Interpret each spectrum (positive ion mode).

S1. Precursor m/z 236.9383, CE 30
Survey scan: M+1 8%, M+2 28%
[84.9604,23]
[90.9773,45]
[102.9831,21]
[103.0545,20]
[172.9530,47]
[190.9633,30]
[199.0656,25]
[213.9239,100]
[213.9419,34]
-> Likely inorganic or metal-containing ion. Estimated probability 0.80. Eluted at 5.7 min.

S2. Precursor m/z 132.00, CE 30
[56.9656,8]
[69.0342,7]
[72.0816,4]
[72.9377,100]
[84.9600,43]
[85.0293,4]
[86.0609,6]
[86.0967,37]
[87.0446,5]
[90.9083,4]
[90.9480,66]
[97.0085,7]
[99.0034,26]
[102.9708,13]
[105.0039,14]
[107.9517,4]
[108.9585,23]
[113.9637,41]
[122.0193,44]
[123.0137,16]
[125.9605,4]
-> Likely inorganic or metal-containing ion. Estimated probability 0.80. Eluted at 5.8 min.

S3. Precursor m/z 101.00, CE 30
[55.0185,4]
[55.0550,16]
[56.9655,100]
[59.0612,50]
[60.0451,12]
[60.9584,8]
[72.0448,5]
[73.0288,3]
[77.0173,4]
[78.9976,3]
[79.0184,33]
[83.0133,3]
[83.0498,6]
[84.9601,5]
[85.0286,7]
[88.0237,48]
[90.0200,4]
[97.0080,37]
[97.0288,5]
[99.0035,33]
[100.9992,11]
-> Unknown. The spectrum may be mixed. Eluted at 5.8 min.

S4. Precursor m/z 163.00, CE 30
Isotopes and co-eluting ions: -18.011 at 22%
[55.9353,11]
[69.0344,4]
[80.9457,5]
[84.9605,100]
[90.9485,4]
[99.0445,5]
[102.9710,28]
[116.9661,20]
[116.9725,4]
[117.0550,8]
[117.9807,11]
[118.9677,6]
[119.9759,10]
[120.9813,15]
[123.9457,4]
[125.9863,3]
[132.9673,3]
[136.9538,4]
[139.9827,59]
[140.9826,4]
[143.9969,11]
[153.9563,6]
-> Likely inorganic or metal-containing ion. Estimated probability 0.80. Eluted at 5.8 min.

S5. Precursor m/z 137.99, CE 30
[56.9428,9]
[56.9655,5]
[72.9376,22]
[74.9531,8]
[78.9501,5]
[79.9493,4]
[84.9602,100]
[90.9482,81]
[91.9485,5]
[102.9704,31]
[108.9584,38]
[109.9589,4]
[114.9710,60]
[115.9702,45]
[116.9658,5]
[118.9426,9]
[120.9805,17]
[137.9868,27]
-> Likely inorganic or metal-containing ion. Estimated probability 0.80. The spectrum may be mixed. Eluted at 5.8 min.

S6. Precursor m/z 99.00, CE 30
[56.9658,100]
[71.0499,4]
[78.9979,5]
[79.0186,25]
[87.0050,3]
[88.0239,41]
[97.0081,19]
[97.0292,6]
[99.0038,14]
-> Unassigned. Eluted at 5.8 min.

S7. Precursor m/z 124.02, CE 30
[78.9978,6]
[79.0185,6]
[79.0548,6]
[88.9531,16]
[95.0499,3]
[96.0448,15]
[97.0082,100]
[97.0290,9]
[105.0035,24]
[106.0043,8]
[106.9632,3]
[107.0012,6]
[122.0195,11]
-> Not annotated. Eluted at 5.8 min.

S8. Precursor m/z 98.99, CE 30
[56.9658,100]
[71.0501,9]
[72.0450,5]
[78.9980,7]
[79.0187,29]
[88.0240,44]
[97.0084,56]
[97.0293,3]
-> No annotation. The spectrum may be mixed. Eluted at 5.7 min.

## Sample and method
Species: Zea mays
Acquired on: Thermo Q Exactive Orbitrap
Material: Maize kernel
Treatment: control temperature (normal day / normal night)
Time: 16 days after pollination
Method: positive mode
This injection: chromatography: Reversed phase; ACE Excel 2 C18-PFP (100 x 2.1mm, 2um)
Project: 2014 Biotron Experiment Metabolites
